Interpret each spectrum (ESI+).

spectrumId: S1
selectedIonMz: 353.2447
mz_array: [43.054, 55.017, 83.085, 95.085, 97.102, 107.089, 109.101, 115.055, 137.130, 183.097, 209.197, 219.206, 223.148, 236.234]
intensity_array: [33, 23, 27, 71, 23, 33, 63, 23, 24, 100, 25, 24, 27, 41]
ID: Fragments with one fitting formula: 115.055 C9H7+, 109.101 C8H13+, 97.102 C7H13+, 95.085 C7H11+, 83.085 C6H11+, 55.017 C3H3O+, 43.054 C3H7+. No formula scored well. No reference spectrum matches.

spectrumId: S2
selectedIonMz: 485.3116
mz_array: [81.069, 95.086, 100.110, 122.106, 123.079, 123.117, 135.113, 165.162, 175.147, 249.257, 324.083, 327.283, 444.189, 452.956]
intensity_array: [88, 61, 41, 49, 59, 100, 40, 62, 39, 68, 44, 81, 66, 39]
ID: Fragments with one fitting formula: 135.113 C5H15N2O2+, 123.117 C9H15+, 95.086 C7H11+. No formula scored well. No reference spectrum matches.

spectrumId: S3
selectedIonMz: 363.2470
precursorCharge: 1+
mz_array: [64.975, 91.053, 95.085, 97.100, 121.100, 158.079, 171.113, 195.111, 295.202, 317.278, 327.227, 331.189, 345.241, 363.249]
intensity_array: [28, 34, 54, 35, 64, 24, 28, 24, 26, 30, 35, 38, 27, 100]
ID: Neutral losses: 2 H2O to 327.227. No formula scored well. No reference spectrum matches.

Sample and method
Sample origin: Homo sapiens
Instrument: 6545 Q-TOF LC/MS
Data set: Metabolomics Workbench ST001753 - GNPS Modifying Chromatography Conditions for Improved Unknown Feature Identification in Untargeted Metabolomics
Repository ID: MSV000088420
